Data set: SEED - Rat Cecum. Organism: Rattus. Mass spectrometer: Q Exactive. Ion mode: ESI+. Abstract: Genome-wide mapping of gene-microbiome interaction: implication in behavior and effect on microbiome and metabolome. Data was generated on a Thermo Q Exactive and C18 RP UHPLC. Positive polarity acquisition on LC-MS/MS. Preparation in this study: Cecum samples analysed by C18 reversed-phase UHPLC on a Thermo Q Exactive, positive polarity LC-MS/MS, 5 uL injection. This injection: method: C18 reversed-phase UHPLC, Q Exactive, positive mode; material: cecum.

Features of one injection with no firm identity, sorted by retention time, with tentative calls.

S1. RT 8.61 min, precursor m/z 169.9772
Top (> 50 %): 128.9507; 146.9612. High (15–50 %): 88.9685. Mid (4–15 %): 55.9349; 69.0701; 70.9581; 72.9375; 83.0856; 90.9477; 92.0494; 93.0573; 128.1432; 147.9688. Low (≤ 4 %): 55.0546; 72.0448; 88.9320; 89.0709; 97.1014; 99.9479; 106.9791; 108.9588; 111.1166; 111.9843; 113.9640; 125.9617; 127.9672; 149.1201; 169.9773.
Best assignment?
Likely inorganic or metal-containing ion. (p = 0.80)

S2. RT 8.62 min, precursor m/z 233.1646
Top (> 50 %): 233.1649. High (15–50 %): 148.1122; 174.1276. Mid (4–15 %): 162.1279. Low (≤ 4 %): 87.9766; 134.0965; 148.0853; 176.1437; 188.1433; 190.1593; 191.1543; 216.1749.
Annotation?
Ion C14H21N2O+, likely [M+H]+ of C14H20N2O; structure open. (p = 0.79).
Annotated peaks: 134.0965 C9H12N+ (C5H9NO lost); 148.1122 C10H14N+ (C4H7NO lost); 162.1279 C11H16N+ (C3H5NO lost); 174.1276 C12H16N+ (C2H5NO lost); 176.1437 C12H18N+ (C2H3NO lost); 188.1433 C13H18N+ (CH3NO lost); 190.1593 C13H20N+ (HNCO lost); 191.1543 C12H19N2+ (C2H2O lost); 233.1649 C14H21N2O+ precursor

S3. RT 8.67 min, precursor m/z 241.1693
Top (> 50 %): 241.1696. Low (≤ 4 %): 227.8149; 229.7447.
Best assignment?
Best ion formula, uncertain: C16H21N2+. This scan alone may not settle the call.

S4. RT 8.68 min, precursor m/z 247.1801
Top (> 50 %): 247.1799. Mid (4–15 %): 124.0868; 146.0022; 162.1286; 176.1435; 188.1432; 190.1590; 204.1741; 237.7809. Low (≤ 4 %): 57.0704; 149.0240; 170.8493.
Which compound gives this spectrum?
Best ion formula, uncertain: C15H23N2O+. This scan alone may not settle the call. (p = 0.77).
Annotated peaks: 57.0704 C4H9+ (C11H14N2O lost); 176.1435 C12H18N+ (C3H5NO lost); 188.1432 C13H18N+ (C2H5NO lost); 190.1590 C13H20N+ (C2H3NO lost); 204.1741 C14H22N+ (HNCO lost); 247.1799 C15H23N2O+ precursor

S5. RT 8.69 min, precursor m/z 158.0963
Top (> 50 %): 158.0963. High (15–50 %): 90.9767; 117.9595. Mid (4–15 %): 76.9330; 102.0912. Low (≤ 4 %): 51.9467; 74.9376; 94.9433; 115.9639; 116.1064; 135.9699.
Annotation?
Likely inorganic or metal-containing ion. This scan alone may not settle the call. (p = 0.78)

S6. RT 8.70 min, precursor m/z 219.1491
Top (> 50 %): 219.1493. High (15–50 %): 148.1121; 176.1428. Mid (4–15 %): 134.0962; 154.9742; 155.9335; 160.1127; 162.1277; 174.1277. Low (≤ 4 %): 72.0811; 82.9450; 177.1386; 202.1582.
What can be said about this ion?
Ion C13H19N2O+, likely [M+H]+ of C13H18N2O; structure open. (p = 0.85).
Annotated peaks: 72.0811 C4H10N+ (C9H9NO lost); 134.0962 C9H12N+ (C4H7NO lost); 148.1121 C10H14N+ (C3H5NO lost); 160.1127 C11H14N+ (C2H5NO lost); 162.1277 C11H16N+ (C2H3NO lost); 174.1277 C12H16N+ (CH3NO lost); 176.1428 C12H18N+ (HNCO lost); 177.1386 C11H17N2+ (C2H2O lost); 219.1493 C13H19N2O+ precursor

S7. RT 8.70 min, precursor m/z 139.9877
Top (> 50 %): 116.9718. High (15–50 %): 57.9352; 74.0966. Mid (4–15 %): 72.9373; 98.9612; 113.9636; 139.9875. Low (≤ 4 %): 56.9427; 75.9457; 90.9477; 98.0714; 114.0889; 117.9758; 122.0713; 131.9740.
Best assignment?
Likely inorganic or metal-containing ion. This scan alone may not settle the call. (p = 0.78)

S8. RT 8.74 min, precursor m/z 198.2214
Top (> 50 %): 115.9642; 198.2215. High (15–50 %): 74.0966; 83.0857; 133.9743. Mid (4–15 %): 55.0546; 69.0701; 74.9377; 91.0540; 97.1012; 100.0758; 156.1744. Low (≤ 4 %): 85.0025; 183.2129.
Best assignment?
Ion C13H28N+, likely [M+H]+ of C13H27N; structure open.

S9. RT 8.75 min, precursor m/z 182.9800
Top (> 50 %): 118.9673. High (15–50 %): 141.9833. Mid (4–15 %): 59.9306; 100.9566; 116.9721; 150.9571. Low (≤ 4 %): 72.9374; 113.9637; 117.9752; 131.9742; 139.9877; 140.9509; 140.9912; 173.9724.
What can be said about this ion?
Likely inorganic or metal-containing ion. (p = 0.80)

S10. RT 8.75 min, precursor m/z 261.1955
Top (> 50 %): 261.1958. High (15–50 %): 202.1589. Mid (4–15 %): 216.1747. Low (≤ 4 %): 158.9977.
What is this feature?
Ion C16H25N2O+, likely [M+H]+ of C16H24N2O; structure open. (p = 0.82).
Annotated peaks: 202.1589 C14H20N+ (C2H5NO lost); 216.1747 C15H22N+ (CH3NO lost); 261.1958 C16H25N2O+ precursor

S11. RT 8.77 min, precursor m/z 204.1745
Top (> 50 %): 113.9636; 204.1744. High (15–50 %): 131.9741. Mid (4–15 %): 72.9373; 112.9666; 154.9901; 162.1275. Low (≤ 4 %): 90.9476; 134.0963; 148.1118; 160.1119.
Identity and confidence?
Best ion formula, uncertain: C14H22N+. This spectrum alone may not be enough to confirm it. Much of the strong signal is not assigned to this ion.

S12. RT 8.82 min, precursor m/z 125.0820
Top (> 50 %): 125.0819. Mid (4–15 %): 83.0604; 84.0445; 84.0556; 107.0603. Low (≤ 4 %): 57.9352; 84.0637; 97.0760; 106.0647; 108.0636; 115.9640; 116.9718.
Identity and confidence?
Best ion formula, uncertain: C5H9N4+.

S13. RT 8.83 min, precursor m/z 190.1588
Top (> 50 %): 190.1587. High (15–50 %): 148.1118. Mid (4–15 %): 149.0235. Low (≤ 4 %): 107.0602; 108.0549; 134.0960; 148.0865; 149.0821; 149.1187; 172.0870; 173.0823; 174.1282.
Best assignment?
Composition C13H20N+; not identified further. This scan alone may not settle the call. (p = 0.98).
Ranked candidates for C13H19N [M+H]+: 3,3-dimethyl-6-propan-2-yl-1,2-dihydroindole, CC(C)c1ccc2c(c1)NCC2(C)C: 0.04; 2-methyl-8-propan-2-yl-1,2,3,4-tetrahydroquinoline, CC1CCc2cccc(C(C)C)c2N1: 0.04; 3,3-dimethyl-7-propan-2-yl-1,2-dihydroindole, CC(C)c1cccc2c1NCC2(C)C: 0.03; not listed: 0.89
Annotated peaks: 134.0960 C9H12N+ (C4H8 lost); 148.1118 C10H14N+ (C3H6 lost); 174.1282 C12H16N+ (CH4 lost); 190.1587 C13H20N+ precursor

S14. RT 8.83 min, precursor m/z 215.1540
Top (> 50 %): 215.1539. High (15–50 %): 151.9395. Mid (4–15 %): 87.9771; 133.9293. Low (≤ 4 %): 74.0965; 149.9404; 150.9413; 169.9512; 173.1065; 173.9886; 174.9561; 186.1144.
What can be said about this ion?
Likely inorganic or metal-containing ion. (p = 0.80)

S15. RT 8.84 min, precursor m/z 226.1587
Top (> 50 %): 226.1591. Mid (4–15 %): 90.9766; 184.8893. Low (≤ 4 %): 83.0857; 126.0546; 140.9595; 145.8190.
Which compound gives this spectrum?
Best ion formula, uncertain: C16H20N+. This scan alone may not settle the call.

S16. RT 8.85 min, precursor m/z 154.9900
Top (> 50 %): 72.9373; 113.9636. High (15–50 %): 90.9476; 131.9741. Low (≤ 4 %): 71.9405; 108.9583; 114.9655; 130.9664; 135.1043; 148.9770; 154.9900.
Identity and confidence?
Likely inorganic or metal-containing ion. (p = 0.80)

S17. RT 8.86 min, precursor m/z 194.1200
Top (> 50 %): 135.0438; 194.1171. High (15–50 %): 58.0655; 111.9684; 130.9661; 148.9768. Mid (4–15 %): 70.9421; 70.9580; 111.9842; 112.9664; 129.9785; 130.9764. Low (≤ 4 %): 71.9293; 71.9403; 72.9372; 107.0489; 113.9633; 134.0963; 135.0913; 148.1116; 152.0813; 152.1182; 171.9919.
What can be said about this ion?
Ion C11H16NO2+, likely [M+H]+ of C11H15NO2; structure open.

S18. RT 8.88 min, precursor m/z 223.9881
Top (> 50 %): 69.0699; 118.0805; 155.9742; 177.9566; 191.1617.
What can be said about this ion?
Likely inorganic or metal-containing ion. This scan alone may not settle the call. (p = 0.78)

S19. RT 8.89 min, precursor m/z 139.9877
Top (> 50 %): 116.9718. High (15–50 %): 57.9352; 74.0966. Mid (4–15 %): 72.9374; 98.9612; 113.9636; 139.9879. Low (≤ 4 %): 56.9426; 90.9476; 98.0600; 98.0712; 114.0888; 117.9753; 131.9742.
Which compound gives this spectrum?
Likely inorganic or metal-containing ion. (p = 0.80)
